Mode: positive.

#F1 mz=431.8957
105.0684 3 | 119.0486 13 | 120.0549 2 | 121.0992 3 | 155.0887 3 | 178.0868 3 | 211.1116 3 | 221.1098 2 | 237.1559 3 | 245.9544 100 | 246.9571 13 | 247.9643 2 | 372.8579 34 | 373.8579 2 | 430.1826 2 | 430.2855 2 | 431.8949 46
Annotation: Tentative formulas, best first: C8H9BrClNNaO11+ (score 0.62, explains 62%). The first would be C8H9BrClNO11 as [M+Na]+. It comes off at 3.2 min.

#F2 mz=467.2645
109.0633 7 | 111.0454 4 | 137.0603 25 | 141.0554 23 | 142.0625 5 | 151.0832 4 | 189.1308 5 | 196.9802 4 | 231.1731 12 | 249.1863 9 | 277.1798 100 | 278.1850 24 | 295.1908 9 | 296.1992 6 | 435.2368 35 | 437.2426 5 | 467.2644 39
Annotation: Mass differences fit CH4O to 435.2368. By mass alone: 141.0554 C7H9O3+. It comes off at 4.1 min.

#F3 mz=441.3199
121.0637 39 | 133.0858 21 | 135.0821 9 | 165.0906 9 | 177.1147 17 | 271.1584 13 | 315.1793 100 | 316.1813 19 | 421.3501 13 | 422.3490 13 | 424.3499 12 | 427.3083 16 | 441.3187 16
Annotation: Tentative composition C25H45O6+. Another ion of the same compound would help confirm this. It comes off at 6.4 min.
Fragment ions: 441.3187: C25H45O6+ (precursor) | 315.1793: C16H27O6+ | 165.0906: C10H13O2+ | 121.0637: C8H9O+

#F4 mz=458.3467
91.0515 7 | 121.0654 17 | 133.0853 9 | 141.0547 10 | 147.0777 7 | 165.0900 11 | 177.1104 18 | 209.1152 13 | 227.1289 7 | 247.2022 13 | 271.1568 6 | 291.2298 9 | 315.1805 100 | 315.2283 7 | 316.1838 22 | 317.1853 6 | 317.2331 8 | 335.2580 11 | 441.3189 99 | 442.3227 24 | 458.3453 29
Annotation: Ion C25H48NO6+, likely [M+NH4]+ of C25H44O6; structure open. It comes off at 6.4 min.
Fragment ions: 458.3453: C25H48NO6+ (precursor) | 441.3189: C25H45O6+ loss of NH3 | 317.2331: C17H33O5+ | 315.1805: C16H27O6+ | 227.1289: C12H19O4+ | 165.0900: C10H13O2+ | 141.0547: C7H9O3+ | 121.0654: C8H9O+
Candidates for C25H44O6 [M+NH4]+, with the chance of each: CCCCCCC(C)(C)c1ccc(OCCOCCOCCOCCOCCO)cc1 0.26 | CCCCCCCCCc1ccc(OCCOCCOCCOCCOCCO)cc1 0.11 | CCCCCC(C)(CC)c1ccc(OCCOCCOCCOCCOCCO)cc1 0.04 | other 0.59

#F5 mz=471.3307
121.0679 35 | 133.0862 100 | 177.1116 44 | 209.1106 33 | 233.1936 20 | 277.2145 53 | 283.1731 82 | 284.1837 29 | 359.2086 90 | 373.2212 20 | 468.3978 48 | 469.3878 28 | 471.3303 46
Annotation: Tentative formulas, best first: C26H47O7+ (score 0.33, explains 58%). By mass alone: 133.0862 C6H13O3+. Commonly read as 133.0862 (polyethylene glycol unit), though other structures fit. It comes off at 6.5 min.

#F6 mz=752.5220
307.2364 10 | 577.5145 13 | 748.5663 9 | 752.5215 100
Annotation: A weak lead: PC 32:2, C40H76NO8P, [M+Na]+. A better scan would help confirm this. It comes off at 6.6 min.

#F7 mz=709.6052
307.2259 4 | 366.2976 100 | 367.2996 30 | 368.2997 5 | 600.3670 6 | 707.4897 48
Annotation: Likely N,N-bis(2-hydroxyethyl)hexadecanamide, CCCCCCCCCCCCCCCC(=O)N(CCO)CCO or a close isomer (C20H41NO3, [2M+Na]+). Class: Fatty Acyls. Another ion of the same compound would help confirm this. It comes off at 6.7 min.

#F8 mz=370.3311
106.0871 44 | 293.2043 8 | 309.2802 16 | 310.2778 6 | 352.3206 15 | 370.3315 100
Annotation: Likely the lipid FA 18:1 amide of diethanolamine (C22H43NO3, [M+H]+). It comes off at 7.1 min.
Fragment ions: 370.3315: C22H44NO3+ (precursor) | 352.3206: C22H42NO2+ loss of H2O | 309.2802: C20H37O2+ loss of C2H7NO | 106.0871: C4H12NO2+

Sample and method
Organism or sample type: Cyanobacteria
MS platform: maXis
Title: Cyanobacteria Plate 32 33 34
Repository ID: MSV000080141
